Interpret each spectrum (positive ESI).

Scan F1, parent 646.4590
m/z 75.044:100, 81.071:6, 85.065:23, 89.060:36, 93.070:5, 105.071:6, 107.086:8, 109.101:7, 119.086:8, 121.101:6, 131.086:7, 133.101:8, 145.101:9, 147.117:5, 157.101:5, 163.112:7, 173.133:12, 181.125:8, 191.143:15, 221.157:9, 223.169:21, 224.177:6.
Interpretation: By mass alone: 173.133 C13H17+, 89.060 C4H9O2+, 75.044 C3H7O2+. Formula: undetermined. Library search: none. tR 5.7 min.

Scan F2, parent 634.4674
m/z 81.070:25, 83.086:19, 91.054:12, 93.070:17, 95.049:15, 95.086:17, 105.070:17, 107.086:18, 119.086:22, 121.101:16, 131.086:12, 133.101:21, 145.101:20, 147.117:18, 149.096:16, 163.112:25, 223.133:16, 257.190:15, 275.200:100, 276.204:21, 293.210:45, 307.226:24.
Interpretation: Ion formula probably C37H64NO7+. (p = 0.60). tR 5.7 min.

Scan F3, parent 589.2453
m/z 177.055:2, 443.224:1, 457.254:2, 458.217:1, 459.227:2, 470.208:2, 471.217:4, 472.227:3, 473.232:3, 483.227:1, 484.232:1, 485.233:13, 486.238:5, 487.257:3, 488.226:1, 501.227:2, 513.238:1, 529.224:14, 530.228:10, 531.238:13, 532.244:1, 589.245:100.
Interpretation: Precursor loses C2H4O2 to 529.224. Formula: undetermined. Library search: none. tR 5.8 min.

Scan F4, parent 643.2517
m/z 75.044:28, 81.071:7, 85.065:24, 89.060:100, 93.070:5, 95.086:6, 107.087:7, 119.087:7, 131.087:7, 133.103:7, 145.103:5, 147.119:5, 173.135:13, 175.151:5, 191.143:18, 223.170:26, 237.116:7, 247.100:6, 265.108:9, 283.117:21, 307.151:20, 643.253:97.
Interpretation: By mass alone: 89.060 C4H9O2+, 81.071 C6H9+, 75.044 C3H7O2+. Formula: undetermined. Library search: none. tR 5.8 min.

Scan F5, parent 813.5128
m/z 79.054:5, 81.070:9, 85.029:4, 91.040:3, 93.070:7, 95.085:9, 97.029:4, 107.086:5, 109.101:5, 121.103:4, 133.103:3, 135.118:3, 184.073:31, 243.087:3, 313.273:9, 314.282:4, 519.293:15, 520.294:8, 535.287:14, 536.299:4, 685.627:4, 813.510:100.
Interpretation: By mass alone: 95.085 C7H11+, 93.070 C7H9+, 81.070 C6H9+. Formula: undetermined. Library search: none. tR 5.8 min.

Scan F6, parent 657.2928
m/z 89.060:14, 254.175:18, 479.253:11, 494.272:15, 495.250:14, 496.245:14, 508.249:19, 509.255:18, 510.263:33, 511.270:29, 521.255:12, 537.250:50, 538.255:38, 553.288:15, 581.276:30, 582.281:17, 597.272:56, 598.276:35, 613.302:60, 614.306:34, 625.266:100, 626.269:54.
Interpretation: Precursor loses CH4O to 625.266, CO2 to 613.302, C2H4O2 to 597.272. Ion formula probably C36H41N4O8+. This scan alone may not settle the call. (p = 0.73). tR 5.8 min.
Chance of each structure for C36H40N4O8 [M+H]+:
- 0.27 Cc1c2[nH]c(c1CCC(=O)O)C=c1[nH]c(c(CCC(=O)O)c1C)=Cc1[nH]c(c(CCC(=O)O)c1C)C=c1[nH]c(c(CCC(=O)O)c1C)=C2
- 0.08 COC(=O)Cc1c(CC(=O)OC)c2cc3nc(cc4[nH]c(cc5nc(cc1[nH]2)C(C)(C)C=5)c(CC(=O)OC)c4CC(=O)OC)C(C)(C)C=3
- 0.03 Cc1c2[nH]c(c1CCC(=O)O)C=c1[nH]c(c(CCC(=O)O)c1C)=Cc1[nH]c(c(C)c1CCC(=O)O)C=c1[nH]c(c(CCC(=O)O)c1C)=C2
- 0.62 not listed

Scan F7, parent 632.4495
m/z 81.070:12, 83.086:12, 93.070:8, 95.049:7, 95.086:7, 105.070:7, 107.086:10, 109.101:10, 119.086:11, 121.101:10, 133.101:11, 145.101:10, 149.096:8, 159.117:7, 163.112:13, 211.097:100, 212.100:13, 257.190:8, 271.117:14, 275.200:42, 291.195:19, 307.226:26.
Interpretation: By mass alone: 119.086 C9H11+, 83.086 C6H11+, 81.070 C6H9+. Tentative formulas, best first: C37H62NO7+ (score 0.12, explains 95%). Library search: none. tR 5.8 min.

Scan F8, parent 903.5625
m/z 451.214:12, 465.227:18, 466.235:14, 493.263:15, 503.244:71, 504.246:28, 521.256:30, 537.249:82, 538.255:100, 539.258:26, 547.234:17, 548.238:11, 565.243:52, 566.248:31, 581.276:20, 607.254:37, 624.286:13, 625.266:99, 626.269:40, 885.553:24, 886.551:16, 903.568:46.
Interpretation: Precursor loses H2O to 885.553. Ion formula probably C55H75N4O7+. This scan alone may not settle the call. (p = 0.79). tR 5.8 min.
Chance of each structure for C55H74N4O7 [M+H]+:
- 0.10 C=Cc1c(C)c2cc3nc(c4c5nc(cc6[nH]c(cc1[nH]2)c(C)c6CC)C(C)=C5C(=O)OC4(O)C(=O)OC)C(CCC(=O)OCC=C(C)CCCC(C)CCCC(C)CCCC(C)C)C3C
- 0.90 not listed

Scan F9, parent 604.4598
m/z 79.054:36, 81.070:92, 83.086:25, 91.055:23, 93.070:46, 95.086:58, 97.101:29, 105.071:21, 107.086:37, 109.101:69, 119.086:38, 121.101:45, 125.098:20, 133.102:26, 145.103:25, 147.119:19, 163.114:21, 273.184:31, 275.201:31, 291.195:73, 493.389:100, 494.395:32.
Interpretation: By mass alone: 109.101 C8H13+, 95.086 C7H11+, 81.070 C6H9+. Formula: undetermined. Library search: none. tR 5.8 min.

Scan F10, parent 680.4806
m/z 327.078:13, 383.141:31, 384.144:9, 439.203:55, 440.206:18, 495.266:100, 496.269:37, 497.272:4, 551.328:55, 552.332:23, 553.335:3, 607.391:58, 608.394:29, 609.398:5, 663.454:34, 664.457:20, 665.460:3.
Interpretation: Precursor loses NH3 to 663.454. Likely Tris(2,4-di-tert-butylphenyl)phosphate, CC(C)(C)c1ccc(OP(=O)(Oc2ccc(C(C)(C)C)cc2C(C)(C)C)Oc2ccc(C(C)(C)C)cc2C(C)(C)C)c(C(C)(C)C)c1 (C42H63O4P, [M+NH4]+). Class: Organic phosphoric acids and derivatives. (p = 0.86). tR 5.8 min.
Chance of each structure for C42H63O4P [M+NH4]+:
- 0.86 Tris(2,4-di-tert-butylphenyl)phosphate, CC(C)(C)c1ccc(OP(=O)(Oc2ccc(C(C)(C)C)cc2C(C)(C)C)Oc2ccc(C(C)(C)C)cc2C(C)(C)C)c(C(C)(C)C)c1
- 0.14 not listed

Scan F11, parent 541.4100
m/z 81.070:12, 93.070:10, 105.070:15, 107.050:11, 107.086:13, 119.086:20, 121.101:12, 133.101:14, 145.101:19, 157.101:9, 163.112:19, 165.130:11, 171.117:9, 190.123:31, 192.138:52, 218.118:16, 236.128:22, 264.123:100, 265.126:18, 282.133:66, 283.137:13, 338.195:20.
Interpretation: By mass alone: 145.101 C11H13+, 119.086 C9H11+, 105.070 C8H9+. Formula: undetermined. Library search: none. tR 5.8 min.

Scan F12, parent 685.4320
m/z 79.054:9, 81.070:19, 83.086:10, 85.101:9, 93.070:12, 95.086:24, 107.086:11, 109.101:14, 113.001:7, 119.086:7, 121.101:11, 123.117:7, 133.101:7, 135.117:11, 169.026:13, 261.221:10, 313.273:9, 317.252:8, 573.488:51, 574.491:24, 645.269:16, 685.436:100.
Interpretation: Ion formula probably C42H63NaO4P+. Another ion of the same compound would help confirm this. (p = 0.82). tR 5.8 min.

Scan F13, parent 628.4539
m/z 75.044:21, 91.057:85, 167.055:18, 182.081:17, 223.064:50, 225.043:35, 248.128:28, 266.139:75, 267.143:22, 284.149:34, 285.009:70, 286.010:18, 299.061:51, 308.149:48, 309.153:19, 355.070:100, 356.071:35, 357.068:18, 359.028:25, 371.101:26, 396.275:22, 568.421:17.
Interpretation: Ion formula probably C36H63NNaO6+. Another ion of the same compound would help confirm this. Some main peaks are unassigned, so the spectrum may be mixed. tR 5.8 min.

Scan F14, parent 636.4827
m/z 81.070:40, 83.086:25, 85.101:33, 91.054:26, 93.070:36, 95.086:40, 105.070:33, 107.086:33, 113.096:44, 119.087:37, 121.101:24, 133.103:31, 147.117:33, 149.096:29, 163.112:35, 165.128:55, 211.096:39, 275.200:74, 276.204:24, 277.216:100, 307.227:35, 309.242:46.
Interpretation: Main product ions: 277.216 C18H29O2+, 275.200 C18H27O2+. Ion formula probably C37H66NO7+. (p = 0.61). tR 5.8 min.

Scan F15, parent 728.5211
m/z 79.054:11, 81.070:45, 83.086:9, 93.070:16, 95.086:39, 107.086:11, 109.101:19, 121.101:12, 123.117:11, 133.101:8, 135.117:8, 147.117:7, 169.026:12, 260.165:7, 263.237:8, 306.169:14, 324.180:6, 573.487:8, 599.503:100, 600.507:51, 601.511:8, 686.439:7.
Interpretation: [M+NH4]+ of C40H71O8P; probably CCCCCC=CCC=CCCCCCCCC(=O)OCC(COP(=O)(O)OC)OC(=O)CCCCCCCC=CCC=CCCCCC or a near isomer. (p = 0.72). tR 5.9 min.
Chance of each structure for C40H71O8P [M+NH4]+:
- 0.72 CCCCCC=CCC=CCCCCCCCC(=O)OCC(COP(=O)(O)OC)OC(=O)CCCCCCCC=CCC=CCCCCC
- 0.03 CCC=CCC=CCC=CCCCCCCCCCC(=O)OC(COC(=O)CCCCCCCC=CCCCCCC)COP(=O)(O)OC
- 0.25 not listed

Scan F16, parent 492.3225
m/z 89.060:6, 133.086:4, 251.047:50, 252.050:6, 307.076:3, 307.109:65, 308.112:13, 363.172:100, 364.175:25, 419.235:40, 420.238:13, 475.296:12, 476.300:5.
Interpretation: Precursor loses NH3 to 475.296. Fragments: 363.172 C20H28O4P+, 307.109 C16H20O4P+. Tentatively bis(2,4-ditert-butylphenyl) hydrogen phosphate, CC(C)(C)c1ccc(OP(=O)(O)Oc2ccc(C(C)(C)C)cc2C(C)(C)C)c(C(C)(C)C)c1 (C28H43O4P, [M+NH4]+). Class: Organic phosphoric acids and derivatives. (p = 0.63). tR 5.9 min.
Chance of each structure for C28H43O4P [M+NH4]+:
- 0.63 bis(2,4-ditert-butylphenyl) hydrogen phosphate, CC(C)(C)c1ccc(OP(=O)(O)Oc2ccc(C(C)(C)C)cc2C(C)(C)C)c(C(C)(C)C)c1
- 0.04 bis(2,6-ditert-butylphenyl) hydrogen phosphate, CC(C)(C)c1cccc(C(C)(C)C)c1OP(=O)(O)Oc1c(C(C)(C)C)cccc1C(C)(C)C
- 0.03 bis(3,5-ditert-butylphenyl) hydrogen phosphate, CC(C)(C)c1cc(OP(=O)(O)Oc2cc(C(C)(C)C)cc(C(C)(C)C)c2)cc(C(C)(C)C)c1
- 0.30 not listed

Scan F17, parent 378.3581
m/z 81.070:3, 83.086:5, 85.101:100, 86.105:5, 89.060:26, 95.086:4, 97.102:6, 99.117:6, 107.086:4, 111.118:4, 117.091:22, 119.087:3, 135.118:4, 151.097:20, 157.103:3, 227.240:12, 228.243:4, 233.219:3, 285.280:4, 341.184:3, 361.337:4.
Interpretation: Tentatively 1-[1-(1-dodecoxypropan-2-yloxy)propan-2-yloxy]propan-2-ol, CCCCCCCCCCCCOCC(C)OCC(C)OCC(C)O or a related isomer (C21H44O4, [M+NH4]+). Class: Organooxygen compounds. (p = 0.55). tR 5.9 min.
Chance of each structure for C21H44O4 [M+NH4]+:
- 0.55 1-[1-(1-dodecoxypropan-2-yloxy)propan-2-yloxy]propan-2-ol, CCCCCCCCCCCCOCC(C)OCC(C)OCC(C)O
- 0.05 2-[2-(2-pentadecoxyethoxy)ethoxy]ethanol, CCCCCCCCCCCCCCCOCCOCCOCCO
- 0.03 2-[2-(2-dodecoxypropoxy)propoxy]propan-1-ol, CCCCCCCCCCCCOC(C)COC(C)COC(C)CO
- 0.37 not listed

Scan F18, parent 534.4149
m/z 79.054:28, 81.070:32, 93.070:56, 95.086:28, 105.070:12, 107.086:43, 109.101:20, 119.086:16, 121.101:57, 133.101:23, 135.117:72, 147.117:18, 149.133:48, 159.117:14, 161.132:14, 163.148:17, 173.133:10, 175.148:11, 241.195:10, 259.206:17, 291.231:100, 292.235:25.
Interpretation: Ion formula probably C32H56NO5+. tR 5.9 min.

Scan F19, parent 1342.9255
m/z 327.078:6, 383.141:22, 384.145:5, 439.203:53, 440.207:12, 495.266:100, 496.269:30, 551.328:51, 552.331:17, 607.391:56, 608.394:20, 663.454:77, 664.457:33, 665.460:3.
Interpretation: Ion formula probably C84H130NO8P2+. Another ion of the same compound would help confirm this. Some main peaks are unassigned, so the spectrum may be mixed. tR 5.9 min.

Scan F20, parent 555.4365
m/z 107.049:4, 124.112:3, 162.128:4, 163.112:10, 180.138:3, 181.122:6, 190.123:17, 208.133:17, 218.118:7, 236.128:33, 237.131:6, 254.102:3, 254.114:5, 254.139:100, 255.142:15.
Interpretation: Assigned ions: 254.139 C13H20NO4+, 236.128 C13H18NO3+, 218.118 C13H16NO2+, 208.133 C12H18NO2+, 190.123 C12H16NO+, 163.112 C11H15O+. Ion formula probably C31H59N2O6+. (p = 0.57). tR 5.9 min.

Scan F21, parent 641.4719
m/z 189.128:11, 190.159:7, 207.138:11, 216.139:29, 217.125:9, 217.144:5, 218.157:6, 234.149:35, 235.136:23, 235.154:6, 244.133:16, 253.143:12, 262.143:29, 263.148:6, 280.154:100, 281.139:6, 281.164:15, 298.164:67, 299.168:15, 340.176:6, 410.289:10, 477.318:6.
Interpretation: Ion formula probably C35H65N2O8+. (p = 0.67). tR 5.9 min.

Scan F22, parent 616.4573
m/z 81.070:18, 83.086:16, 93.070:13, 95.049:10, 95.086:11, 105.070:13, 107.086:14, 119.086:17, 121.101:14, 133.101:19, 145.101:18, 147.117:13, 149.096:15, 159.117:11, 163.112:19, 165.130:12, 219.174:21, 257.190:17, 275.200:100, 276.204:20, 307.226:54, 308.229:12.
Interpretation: Tentative formulas, best first: C37H62NO6+ (score 0.52, explains 87%). If C37H62NO6+: assigned ions: 307.226 C19H31O3+, 275.200 C18H27O2+. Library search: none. tR 5.9 min.

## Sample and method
Source: Zea mays with Bacillus subtilis
Acquired on: Q-Exactive
Preparation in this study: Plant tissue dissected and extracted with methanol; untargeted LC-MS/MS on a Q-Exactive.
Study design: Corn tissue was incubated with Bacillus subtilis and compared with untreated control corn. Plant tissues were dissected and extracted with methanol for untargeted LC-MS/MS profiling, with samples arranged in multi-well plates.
Material: corn plant tissue
Extract: methanol
Treatment: Bacillus subtilis inoculation
Study: Corn-Bacillus Interaction V
MassIVE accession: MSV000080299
